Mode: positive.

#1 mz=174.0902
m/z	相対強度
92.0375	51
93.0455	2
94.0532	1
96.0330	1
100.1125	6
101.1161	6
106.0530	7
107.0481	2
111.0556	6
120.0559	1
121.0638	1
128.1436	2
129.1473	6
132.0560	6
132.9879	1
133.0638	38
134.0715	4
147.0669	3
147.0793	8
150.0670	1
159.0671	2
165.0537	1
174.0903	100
Precursor loses HCN to 147.0793. Fragments with one fitting formula: 134.0715 C7H8N3+, 132.0560 C7H6N3+. No formula scored well. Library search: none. tR 0.6 min.

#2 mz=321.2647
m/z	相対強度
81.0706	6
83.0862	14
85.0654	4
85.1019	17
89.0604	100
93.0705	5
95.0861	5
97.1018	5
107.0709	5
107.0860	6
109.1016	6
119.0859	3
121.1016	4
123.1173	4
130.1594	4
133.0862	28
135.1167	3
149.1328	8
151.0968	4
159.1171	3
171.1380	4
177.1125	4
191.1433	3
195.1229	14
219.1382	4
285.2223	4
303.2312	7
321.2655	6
Tentatively 2-[2-[2-(2-nonoxyethoxy)ethoxy]ethoxy]ethanol, CCCCCCCCCOCCOCCOCCOCCO or a related isomer (C17H36O5, [M+H]+). Class: Organooxygen compounds. tR 0.8 min.
Peaks: 81.0706 = C6H9+ | 83.0862 = C6H11+ | 85.1019 = C6H13+ | 93.0705 = C7H9+ | 95.0861 = C7H11+ | 97.1018 = C7H13+ | 107.0709 = C4H11O3+ | 107.0860 = C8H11+ | 109.1016 = C8H13+ | 123.1173 = C9H15+ | 149.1328 = C11H17+ | 151.0968 = C6H15O4+ | 171.1380 = C10H19O2+ | 195.1229 = C8H19O5+ | 321.2655 = precursor
Candidates for C17H36O5 [M+H]+, with the chance of each: 2-[2-[2-(2-nonoxyethoxy)ethoxy]ethoxy]ethanol, CCCCCCCCCOCCOCCOCCOCCO (10%) | something else (90%)

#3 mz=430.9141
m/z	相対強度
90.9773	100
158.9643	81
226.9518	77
Likely salt cluster ion: C6H6O12Na7+. tR 0.6 min.

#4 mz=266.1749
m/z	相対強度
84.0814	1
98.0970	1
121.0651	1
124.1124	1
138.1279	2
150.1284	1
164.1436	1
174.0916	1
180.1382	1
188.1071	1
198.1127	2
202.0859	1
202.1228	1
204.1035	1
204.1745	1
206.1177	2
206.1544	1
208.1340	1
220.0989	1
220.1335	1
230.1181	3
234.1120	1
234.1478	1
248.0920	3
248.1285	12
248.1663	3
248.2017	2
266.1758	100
Precursor loses H2O to 248.1663, C2H6O to 220.1335, C5H8 to 198.1127. Fragments with one fitting formula: 164.1436 C11H18N+, 150.1284 C10H16N+, 138.1279 C9H16N+, 124.1124 C8H14N+, 121.0651 C8H9O+, 84.0814 C5H10N+. No formula scored well. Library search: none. tR 0.7 min.

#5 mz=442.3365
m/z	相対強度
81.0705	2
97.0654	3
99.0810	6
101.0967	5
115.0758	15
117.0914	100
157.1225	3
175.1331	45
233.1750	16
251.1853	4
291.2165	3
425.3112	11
Likely PPG (7), CC(O)COC(C)COC(C)COC(C)COC(C)COC(C)COC(C)CO or a close isomer (C21H44O8, [M+NH4]+). Class: Organooxygen compounds. tR 0.8 min.
Peaks: 99.0810 = C6H11O+ | 101.0967 = C6H13O+ | 115.0758 = C6H11O2+ | 117.0914 = C6H13O2+ | 175.1331 = C9H19O3+ | 233.1750 = C12H25O4+ | 425.3112 = C21H45O8+ (NH3 lost)
Candidates for C21H44O8 [M+NH4]+, with the chance of each: PPG (7), CC(O)COC(C)COC(C)COC(C)COC(C)COC(C)COC(C)CO (38%) | CC(O)COCC(C)OCC(C)OCC(C)OCC(C)OCC(C)OCC(C)O (4%) | something else (58%)

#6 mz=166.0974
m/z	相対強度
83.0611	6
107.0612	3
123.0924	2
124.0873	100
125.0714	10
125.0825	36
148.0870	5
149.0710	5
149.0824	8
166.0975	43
C8H12N3O+; most likely C8H11N3O as [M+H]+. No structure assigned. tR 0.6 min.
Peaks: 83.0611 = C4H7N2+ (C4H5NO lost) | 124.0873 = C6H10N3+ (C2H2O lost) | 125.0714 = C6H9N2O+ (C2H3N lost) | 148.0870 = C8H10N3+ (H2O lost) | 149.0710 = C8H9N2O+ (NH3 lost) | 166.0975 = precursor
Candidates for C8H11N3O [M+H]+, with the chance of each: N-(2,5-dimethylpyrimidin-4-yl)acetamide, CC(=O)Nc1nc(C)ncc1C (in silico) (9%) | CC(=O)Nc1cnc(C)nc1C (in silico) (4%) | CC(=O)Nc1nc(C)cnc1C (in silico) (4%) | something else (83%)

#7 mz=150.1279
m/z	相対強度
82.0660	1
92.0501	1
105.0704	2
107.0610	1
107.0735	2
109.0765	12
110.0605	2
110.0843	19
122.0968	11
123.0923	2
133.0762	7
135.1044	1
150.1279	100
Composition C10H16N+; not identified further. tR 0.4 min.

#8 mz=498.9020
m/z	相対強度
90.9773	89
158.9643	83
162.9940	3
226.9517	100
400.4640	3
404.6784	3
Likely salt cluster ion: C7H3O10F6Na6+. tR 0.6 min.

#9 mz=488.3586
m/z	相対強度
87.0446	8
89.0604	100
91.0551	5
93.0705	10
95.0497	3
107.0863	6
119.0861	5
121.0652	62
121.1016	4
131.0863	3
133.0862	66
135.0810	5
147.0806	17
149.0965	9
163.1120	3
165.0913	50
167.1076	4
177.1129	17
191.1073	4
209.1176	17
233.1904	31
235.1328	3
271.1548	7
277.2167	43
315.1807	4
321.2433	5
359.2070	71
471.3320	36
[M+NH4]+ of C26H46O7, probably CC(C)(C)CC(C)(C)c1ccc(OCCOCCOCCOCCOCCOCCO)cc1. Class: Benzene and substituted derivatives. tR 0.9 min.
Peaks: 87.0446 = C4H7O2+ | 91.0551 = C7H7+ | 93.0705 = C7H9+ | 107.0863 = C8H11+ | 119.0861 = C9H11+ | 121.0652 = C8H9O+ | 135.0810 = C9H11O+ | 147.0806 = C10H11O+ | 149.0965 = C10H13O+ | 165.0913 = C10H13O2+ | 167.1076 = C10H15O2+ | 191.1073 = C12H15O2+ | 209.1176 = C12H17O3+ | 233.1904 = C16H25O+ (piece *CCOc1ccc(C(C)(C)CC(C)(C)C)cc1) | 271.1548 = C14H23O5+ | 315.1807 = C16H27O6+ | 359.2070 = C18H31O7+ (piece *c1ccc(OCCOCCOCCOCCOCCOCCO)cc1) | 471.3320 = C26H47O7+ (NH3 lost)
Candidates for C26H46O7 [M+NH4]+, with the chance of each: CC(C)(C)CC(C)(C)c1ccc(OCCOCCOCCOCCOCCOCCO)cc1 (77%) | something else (23%)

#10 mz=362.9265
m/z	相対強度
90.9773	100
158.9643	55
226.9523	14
Likely salt cluster ion: C5H5O10Na6+. tR 0.6 min.

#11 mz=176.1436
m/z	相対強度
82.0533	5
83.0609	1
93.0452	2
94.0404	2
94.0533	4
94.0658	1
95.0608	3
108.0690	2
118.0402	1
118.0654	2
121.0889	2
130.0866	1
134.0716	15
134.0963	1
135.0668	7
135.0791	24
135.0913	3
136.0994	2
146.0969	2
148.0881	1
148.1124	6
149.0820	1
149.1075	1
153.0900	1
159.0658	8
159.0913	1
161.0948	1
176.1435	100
Ion formula probably C12H18N+. The call may need more than this one scan. tR 0.4 min.

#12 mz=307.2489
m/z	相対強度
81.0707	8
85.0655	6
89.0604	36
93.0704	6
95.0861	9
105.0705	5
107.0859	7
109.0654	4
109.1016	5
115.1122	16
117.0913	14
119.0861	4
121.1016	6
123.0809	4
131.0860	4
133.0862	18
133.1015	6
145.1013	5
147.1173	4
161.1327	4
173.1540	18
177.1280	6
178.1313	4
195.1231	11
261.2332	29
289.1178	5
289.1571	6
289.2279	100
Fragments with one fitting formula: 115.1122 C7H15O+, 107.0859 C8H11+, 105.0705 C8H9+, 95.0861 C7H11+, 93.0704 C7H9+, 89.0604 C4H9O2+, 85.0655 C5H9O+, 81.0707 C6H9+. Possible markers: 89.0604 (polyethylene glycol unit). No formula scored well. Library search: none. tR 0.8 min.

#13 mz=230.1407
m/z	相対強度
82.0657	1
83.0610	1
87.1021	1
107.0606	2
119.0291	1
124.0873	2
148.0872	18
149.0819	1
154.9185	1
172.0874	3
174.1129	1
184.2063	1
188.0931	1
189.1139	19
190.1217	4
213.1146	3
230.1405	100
Ion formula probably C12H16N5+. tR 0.4 min.
Peaks: 82.0657 = C5H8N+ | 83.0610 = C4H7N2+ | 107.0606 = C6H7N2+ | 124.0873 = C6H10N3+ | 148.0872 = C8H10N3+ (C4H6N2 lost) | 149.0819 = C7H9N4+ (C5H7N lost) | 172.0874 = C10H10N3+ (C2H6N2 lost) | 188.0931 = C9H10N5+ (C3H6 lost) | 189.1139 = C10H13N4+ (C2H3N lost) | 190.1217 = C10H14N4+• | 213.1146 = C12H13N4+ (NH3 lost) | 230.1405 = precursor

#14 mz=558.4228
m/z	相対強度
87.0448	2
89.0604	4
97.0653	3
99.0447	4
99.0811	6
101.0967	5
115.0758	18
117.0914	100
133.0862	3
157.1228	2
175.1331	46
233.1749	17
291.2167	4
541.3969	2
Tentatively PPG (9), CC(O)COC(C)COC(C)COC(C)COC(C)COC(C)COC(C)COC(C)COC(C)CO or a related isomer (C27H56O10, [M+NH4]+). tR 0.8 min.
Peaks: 89.0604 = C4H9O2+ | 99.0811 = C6H11O+ | 101.0967 = C6H13O+ | 115.0758 = C6H11O2+ | 117.0914 = C6H13O2+ | 175.1331 = C9H19O3+ | 233.1749 = C12H25O4+
Candidates for C27H56O10 [M+NH4]+, with the chance of each: PPG (9), CC(O)COC(C)COC(C)COC(C)COC(C)COC(C)COC(C)COC(C)COC(C)CO (34%) | something else (66%)

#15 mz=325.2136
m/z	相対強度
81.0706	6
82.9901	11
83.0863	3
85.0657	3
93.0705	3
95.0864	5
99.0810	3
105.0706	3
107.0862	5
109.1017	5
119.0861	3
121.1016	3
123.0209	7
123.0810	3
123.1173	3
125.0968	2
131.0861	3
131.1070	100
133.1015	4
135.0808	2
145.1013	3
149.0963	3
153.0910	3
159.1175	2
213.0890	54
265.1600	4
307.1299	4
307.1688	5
Ion formula probably C15H34O5P+. tR 0.9 min.
Peaks: 81.0706 = C6H9+ | 82.9901 = H4O3P+ | 95.0864 = C7H11+ | 107.0862 = C8H11+ | 109.1017 = C8H13+ | 123.0209 = C3H8O3P+ | 131.1070 = C7H15O2+ | 213.0890 = C7H18O5P+

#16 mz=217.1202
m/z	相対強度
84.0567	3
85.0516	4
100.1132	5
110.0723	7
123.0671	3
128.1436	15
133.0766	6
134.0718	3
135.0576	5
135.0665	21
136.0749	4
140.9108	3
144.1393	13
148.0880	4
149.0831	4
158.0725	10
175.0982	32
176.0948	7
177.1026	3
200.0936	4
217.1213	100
Ion formula probably C10H13N6+. This scan alone may not settle the call. tR 0.3 min.
Peaks: 84.0567 = C3H6N3+ | 110.0723 = C5H8N3+ | 123.0671 = C5H7N4+ (C5H6N2 lost) | 133.0766 = C8H9N2+ (C2H4N4 lost) | 134.0718 = C7H8N3+ (C3H5N3 lost) | 135.0665 = C6H7N4+ (C4H6N2 lost) | 136.0749 = C6H8N4+• | 148.0880 = C8H10N3+ (C2H3N3 lost) | 149.0831 = C7H9N4+ (C3H4N2 lost) | 158.0725 = C9H8N3+ (CH5N3 lost) | 175.0982 = C9H11N4+ (CH2N2 lost) | 176.0948 = C8H10N5+ (C2H3N lost) | 200.0936 = C10H10N5+ (NH3 lost) | 217.1213 = precursor
Candidates for C10H12N6 [M+H]+, with the chance of each: N#CCN(CC#N)CCN(CC#N)CC#N (16%) | something else (84%)

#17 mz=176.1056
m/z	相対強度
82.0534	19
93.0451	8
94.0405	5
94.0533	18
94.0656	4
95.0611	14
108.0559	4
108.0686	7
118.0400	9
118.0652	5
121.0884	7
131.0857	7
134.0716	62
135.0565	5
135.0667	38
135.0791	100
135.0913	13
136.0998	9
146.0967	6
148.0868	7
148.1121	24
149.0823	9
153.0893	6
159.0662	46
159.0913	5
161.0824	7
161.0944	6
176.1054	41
Precursor loses CO to 148.1121. Fragments with one fitting formula: 148.1121 C10H14N+, 146.0967 C10H12N+, 134.0716 C7H8N3+, 131.0857 C10H11+, 118.0652 C8H8N+, 118.0400 C6H4N3+. No formula scored well. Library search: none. tR 0.4 min.

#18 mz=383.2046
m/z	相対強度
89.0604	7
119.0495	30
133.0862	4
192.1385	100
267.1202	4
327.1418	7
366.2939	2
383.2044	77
Composition C18H32NaO7+; not identified further. Another ion of the same compound would help confirm this. tR 0.8 min.

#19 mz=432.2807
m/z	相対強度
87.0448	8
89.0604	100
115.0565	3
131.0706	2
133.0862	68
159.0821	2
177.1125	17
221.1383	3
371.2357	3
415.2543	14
[M+NH4]+ of C18H38O10, probably Nonaethylene glycol, OCCOCCOCCOCCOCCOCCOCCOCCOCCO. Class: Organooxygen compounds. tR 0.8 min.
Peaks: 87.0448 = C4H7O2+ | 89.0604 = C4H9O2+ (piece *CCOCCO) | 133.0862 = C6H13O3+ (piece *CCOCCOCCO) | 177.1125 = C8H17O4+ (piece *CCOCCOCCOCCO) | 415.2543 = C18H39O10+ (NH3 lost)
Candidates for C18H38O10 [M+NH4]+, with the chance of each: Nonaethylene glycol, OCCOCCOCCOCCOCCOCCOCCOCCOCCO (88%) | something else (12%)

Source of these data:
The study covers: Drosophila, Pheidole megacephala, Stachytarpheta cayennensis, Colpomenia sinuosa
Mass spectrometer: Q Exactive
Run details: method: C18 reverse phase, positive mode, Q Exactive; material: seawater dissolved organic matter; latitude and longitude as deposited: 21.64 N, 158.07 W; extract: methanol (100%)
Study: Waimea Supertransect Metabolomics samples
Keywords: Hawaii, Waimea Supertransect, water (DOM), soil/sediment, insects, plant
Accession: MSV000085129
